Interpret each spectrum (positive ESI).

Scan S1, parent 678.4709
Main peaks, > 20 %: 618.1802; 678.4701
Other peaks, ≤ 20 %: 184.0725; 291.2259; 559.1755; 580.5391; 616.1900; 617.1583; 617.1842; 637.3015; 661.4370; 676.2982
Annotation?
Best ion formula, uncertain: C35H69NO9P+. Retention time: 209 s.

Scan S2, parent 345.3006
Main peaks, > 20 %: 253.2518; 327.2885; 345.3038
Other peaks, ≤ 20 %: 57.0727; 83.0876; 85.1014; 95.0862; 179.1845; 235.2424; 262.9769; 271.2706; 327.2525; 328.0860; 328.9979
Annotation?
Tentatively the lipid MG 17:0 (C20H40O4, [M+H]+). This scan alone may not settle the call. Estimated probability 0.57. Retention time: 190 s.
Assigned peaks: m/z 345.3038 precursor; m/z 327.2885 C20H39O3+ (loss of H2O); m/z 253.2518 C17H33O+ (loss of C3H8O3); m/z 95.0862 C7H11+

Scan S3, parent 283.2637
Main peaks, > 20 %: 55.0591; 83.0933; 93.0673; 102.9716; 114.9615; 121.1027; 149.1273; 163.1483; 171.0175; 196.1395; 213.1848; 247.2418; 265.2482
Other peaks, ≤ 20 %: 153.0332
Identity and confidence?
Mass differences fit 2 H2O to 247.2418. Retention time: 187 s.

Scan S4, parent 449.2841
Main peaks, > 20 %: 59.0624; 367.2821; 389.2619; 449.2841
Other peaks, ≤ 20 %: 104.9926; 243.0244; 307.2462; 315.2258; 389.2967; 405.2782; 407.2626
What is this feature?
Mass differences fit C2H4O2 to 389.2619. Candidate ion formulas, none certain: C21H41N2O8+ (score 0.13, explains 78%). Retention time: 195 s.

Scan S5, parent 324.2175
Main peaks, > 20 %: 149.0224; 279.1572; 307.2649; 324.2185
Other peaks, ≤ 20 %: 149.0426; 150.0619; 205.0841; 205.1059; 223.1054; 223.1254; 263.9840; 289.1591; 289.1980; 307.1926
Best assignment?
Best ion formula, uncertain: C18H30NO4+. This scan alone may not settle the call. Estimated probability 0.89. Retention time: 175 s.
Assigned peaks: m/z 324.2185 precursor; m/z 279.1572 C16H23O4+ (loss of C2H7N); m/z 149.0224 C8H5O3+

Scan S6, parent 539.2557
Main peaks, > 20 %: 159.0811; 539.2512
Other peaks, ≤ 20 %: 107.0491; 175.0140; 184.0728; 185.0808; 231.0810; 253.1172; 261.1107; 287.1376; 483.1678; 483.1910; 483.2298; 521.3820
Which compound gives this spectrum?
Mass differences fit C4H8 to 483.1910. Retention time: 180 s.

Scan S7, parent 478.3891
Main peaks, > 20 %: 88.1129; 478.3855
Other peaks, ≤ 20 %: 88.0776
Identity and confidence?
Best ion formula, uncertain: C29H52NO4+. Estimated probability 0.85. Retention time: 180 s.
Assigned peaks: m/z 478.3855 precursor; m/z 88.1129 C5H14N+

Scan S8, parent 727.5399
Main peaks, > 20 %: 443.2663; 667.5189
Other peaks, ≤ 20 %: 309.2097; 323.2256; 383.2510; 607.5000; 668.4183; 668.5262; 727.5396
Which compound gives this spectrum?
Mass differences fit C2H4O2 to 667.5189. Candidate ion formulas, none certain: C40H76N2O7P+ (score 0.09, explains 96%). Retention time: 196 s.

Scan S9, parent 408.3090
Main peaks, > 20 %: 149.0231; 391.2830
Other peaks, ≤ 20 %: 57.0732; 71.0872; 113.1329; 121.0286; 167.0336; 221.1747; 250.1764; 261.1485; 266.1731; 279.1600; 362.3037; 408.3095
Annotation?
Ion C24H42NO4+, likely [M+NH4]+ of C24H38O4; structure open. Estimated probability 0.87. Retention time: 203 s.
Ranked candidates for C24H38O4 [M+NH4]+: Bis(2-ethylhexyl) terephthalate, CCCCC(CC)COC(=O)c1ccc(C(=O)OCC(CC)CCCC)cc1 (0.30); bis(2-ethylhexyl) benzene-1,3-dicarboxylate, CCCCC(CC)COC(=O)c1cccc(C(=O)OCC(CC)CCCC)c1 (0.09); dioctyl benzene-1,4-dicarboxylate, CCCCCCCCOC(=O)c1ccc(C(=O)OCCCCCCCC)cc1 (0.06); bis(6-methylheptyl) benzene-1,3-dicarboxylate, CC(C)CCCCCOC(=O)c1cccc(C(=O)OCCCCCC(C)C)c1 (0.04); dioctyl benzene-1,3-dicarboxylate, CCCCCCCCOC(=O)c1cccc(C(=O)OCCCCCCCC)c1 (0.04); none of these (0.47)
Assigned peaks: m/z 408.3095 precursor; m/z 391.2830 C24H39O4+ (loss of NH3); m/z 279.1600 C16H23O4+; m/z 221.1747 C11H25O4+; m/z 167.0336 C8H7O4+; m/z 149.0231 C8H5O3+

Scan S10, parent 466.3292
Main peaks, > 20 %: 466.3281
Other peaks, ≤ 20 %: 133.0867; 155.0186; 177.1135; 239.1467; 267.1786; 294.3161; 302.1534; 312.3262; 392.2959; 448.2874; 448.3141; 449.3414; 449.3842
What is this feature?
Composition C23H49NO6P+; not identified further. This scan alone may not settle the call. Retention time: 180 s.

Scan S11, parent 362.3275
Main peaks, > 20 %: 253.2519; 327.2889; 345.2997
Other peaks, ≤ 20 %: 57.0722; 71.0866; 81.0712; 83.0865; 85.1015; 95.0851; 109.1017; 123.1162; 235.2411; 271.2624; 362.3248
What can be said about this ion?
Likely the lipid MG 17:0 (C20H40O4, [M+NH4]+). Estimated probability 0.83. Retention time: 190 s.
Assigned peaks: m/z 362.3248 precursor; m/z 345.2997 C20H41O4+ (loss of NH3); m/z 327.2889 C20H39O3+ (loss of H2O + NH3); m/z 271.2624 C17H35O2+ (loss of C3H9NO2); m/z 253.2519 C17H33O+

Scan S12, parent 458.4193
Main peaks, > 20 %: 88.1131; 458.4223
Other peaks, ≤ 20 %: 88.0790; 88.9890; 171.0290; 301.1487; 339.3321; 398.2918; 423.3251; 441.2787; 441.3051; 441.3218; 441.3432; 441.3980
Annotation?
Fragments with one fitting formula: 88.1131 C5H14N+. Candidate ion formulas, none certain: C27H56NO4+ (score 0.21, explains 29%). Retention time: 208 s.

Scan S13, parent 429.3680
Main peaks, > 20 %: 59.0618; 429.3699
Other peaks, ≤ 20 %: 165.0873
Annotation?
Composition C24H49N2O4+; not identified further. Another ion of the same compound would help confirm this. Retention time: 208 s.

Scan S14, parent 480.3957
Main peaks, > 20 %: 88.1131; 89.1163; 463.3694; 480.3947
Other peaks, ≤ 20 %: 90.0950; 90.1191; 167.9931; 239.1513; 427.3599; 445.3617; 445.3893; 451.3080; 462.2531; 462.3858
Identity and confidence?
Mass differences fit NH3 to 463.3694. Fragments with one fitting formula: 88.1131 C5H14N+. Retention time: 211 s.

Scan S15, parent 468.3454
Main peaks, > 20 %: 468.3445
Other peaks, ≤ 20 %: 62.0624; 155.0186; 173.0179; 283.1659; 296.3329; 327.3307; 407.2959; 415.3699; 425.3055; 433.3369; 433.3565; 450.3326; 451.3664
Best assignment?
Candidate ion formulas, none certain: C23H51NO6P+ (score 0.83, explains 44%). Top candidate: [M+H]+ of C23H50NO6P. Under C23H51NO6P+: main product ions: 450.3326 C23H49NO5P+, 425.3055 C21H46O6P+, 296.3329 C20H42N+, 283.1659 C12H28O5P+. Retention time: 180 s.

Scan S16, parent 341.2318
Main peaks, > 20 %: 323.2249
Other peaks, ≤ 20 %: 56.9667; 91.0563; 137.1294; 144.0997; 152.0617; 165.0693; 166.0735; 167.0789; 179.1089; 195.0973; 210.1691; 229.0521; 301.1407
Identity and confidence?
Candidate ion formulas, none certain: C20H29N4O+ (score 0.13, explains 44%). Retention time: 197 s.

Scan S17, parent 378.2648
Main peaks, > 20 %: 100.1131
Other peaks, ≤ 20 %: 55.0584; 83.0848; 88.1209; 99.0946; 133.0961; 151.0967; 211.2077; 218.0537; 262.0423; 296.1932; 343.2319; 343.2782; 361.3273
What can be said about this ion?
Ion C22H36NO4+, likely [M+H]+ of C22H35NO4; structure open. This scan alone may not settle the call. Estimated probability 0.81. Retention time: 180 s.
Ranked candidates for C22H35NO4 [M+H]+: CCCCCCCCOC(=O)c1ccccc1C(=O)OCCN(CC)CC (0.12); none of these (0.88)
Assigned peaks: m/z 151.0967 C6H15O4+; m/z 100.1131 C6H14N+; m/z 83.0848 C6H11+

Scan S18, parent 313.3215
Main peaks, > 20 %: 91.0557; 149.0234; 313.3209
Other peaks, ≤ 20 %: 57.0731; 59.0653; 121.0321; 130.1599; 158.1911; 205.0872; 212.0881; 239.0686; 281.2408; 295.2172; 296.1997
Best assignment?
Fragments with one fitting formula: 158.1911 C10H24N+, 130.1599 C8H20N+. Retention time: 177 s.

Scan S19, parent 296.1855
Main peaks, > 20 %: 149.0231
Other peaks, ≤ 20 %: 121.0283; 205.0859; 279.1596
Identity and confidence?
[M+NH4]+ of C16H22O4; a weak lead is Dibutyl phthalate, CCCCOC(=O)c1ccccc1C(=O)OCCCC or something close to it. Likely class: Benzene and substituted derivatives. Estimated probability 0.53. Retention time: 192 s.
Ranked candidates for C16H22O4 [M+NH4]+: Dibutyl phthalate, CCCCOC(=O)c1ccccc1C(=O)OCCCC (0.53); Diisobutyl phthalate, CC(C)COC(=O)c1ccccc1C(=O)OCC(C)C (0.03); none of these (0.44)
Assigned peaks: m/z 279.1596 C16H23O4+ (loss of NH3); m/z 149.0231 C8H5O3+

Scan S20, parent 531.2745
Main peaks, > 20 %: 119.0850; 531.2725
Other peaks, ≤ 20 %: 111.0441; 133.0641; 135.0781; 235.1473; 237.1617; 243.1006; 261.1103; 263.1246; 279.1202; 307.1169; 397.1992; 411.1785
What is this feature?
Best ion formula, uncertain: C33H39O6+. Another ion of the same compound would help confirm this. Estimated probability 0.75. Retention time: 185 s.
Assigned peaks: m/z 531.2725 precursor; m/z 411.1785 C24H27O6+; m/z 397.1992 C24H29O5+; m/z 307.1169 C16H19O6+; m/z 235.1473 C18H19+; m/z 133.0641 C9H9O+; m/z 119.0850 C9H11+

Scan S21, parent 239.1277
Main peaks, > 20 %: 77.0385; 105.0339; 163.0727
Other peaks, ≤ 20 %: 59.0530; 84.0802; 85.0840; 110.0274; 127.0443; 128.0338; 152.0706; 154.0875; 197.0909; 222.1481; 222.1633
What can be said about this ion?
Fragments with one fitting formula: 84.0802 C5H10N+, 77.0385 C6H5+. Retention time: 189 s.

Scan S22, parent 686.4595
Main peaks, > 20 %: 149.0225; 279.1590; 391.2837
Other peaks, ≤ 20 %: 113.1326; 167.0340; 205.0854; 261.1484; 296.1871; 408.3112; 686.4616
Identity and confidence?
Best ion formula, uncertain: C40H64NO8+. Another ion of the same compound would help confirm this. Estimated probability 0.59. Retention time: 207 s.
Assigned peaks: m/z 686.4616 precursor; m/z 391.2837 C24H39O4+; m/z 279.1590 C16H23O4+; m/z 205.0854 C12H13O3+; m/z 167.0340 C8H7O4+; m/z 149.0225 C8H5O3+

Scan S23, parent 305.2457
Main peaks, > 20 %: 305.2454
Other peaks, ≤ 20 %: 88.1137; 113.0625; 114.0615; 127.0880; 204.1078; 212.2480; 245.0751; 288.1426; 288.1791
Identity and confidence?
Best ion formula, uncertain: C20H33O2+. This scan alone may not settle the call. Retention time: 187 s.

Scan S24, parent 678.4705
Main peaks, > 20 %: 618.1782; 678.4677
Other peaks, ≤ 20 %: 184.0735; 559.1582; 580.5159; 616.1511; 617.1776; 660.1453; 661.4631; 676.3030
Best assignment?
Best ion formula, uncertain: C35H69NO9P+. Retention time: 176 s.

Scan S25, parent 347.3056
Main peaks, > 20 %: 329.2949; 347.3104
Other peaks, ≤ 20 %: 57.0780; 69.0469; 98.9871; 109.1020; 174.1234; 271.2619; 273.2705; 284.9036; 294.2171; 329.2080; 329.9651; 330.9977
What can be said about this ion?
Best ion formula, uncertain: C22H39N2O+. This scan alone may not settle the call. Estimated probability 0.83. Retention time: 195 s.
Assigned peaks: m/z 329.2949 C22H37N2+ (loss of H2O); m/z 109.1020 C8H13+

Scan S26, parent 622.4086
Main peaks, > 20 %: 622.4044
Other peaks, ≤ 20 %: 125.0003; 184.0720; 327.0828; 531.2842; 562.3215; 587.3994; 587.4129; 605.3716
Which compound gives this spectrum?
Likely the lipid PC 23:1;O (C31H60NO9P, [M+H]+). Estimated probability 0.72. Retention time: 181 s.
Assigned peaks: m/z 622.4044 precursor; m/z 327.0828 C11H20O9P+; m/z 184.0720 C5H15NO4P+

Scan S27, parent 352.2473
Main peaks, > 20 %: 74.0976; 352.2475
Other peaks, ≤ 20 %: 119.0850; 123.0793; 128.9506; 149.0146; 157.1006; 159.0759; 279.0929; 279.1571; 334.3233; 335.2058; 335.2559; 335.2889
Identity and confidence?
Composition C20H34NO4+; not identified further. This scan alone may not settle the call. Retention time: 183 s.

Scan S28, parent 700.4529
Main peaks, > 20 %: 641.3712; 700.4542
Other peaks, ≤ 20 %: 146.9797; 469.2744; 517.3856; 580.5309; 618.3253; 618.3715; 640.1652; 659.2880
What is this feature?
Best ion formula, uncertain: C35H68NNaO9P+. Another ion of the same compound would help confirm this. Retention time: 196 s.

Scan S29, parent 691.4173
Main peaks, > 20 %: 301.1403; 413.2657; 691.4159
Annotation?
Best ion formula, uncertain: C40H60NaO8+. Estimated probability 0.52. Retention time: 211 s.
Assigned peaks: m/z 691.4159 precursor; m/z 301.1403 C16H22NaO4+

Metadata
Source: Mus musculus
Sample: strain: C57BL/6; treatment: high-fat diet; material: plasma; time: 16 weeks of age
Title: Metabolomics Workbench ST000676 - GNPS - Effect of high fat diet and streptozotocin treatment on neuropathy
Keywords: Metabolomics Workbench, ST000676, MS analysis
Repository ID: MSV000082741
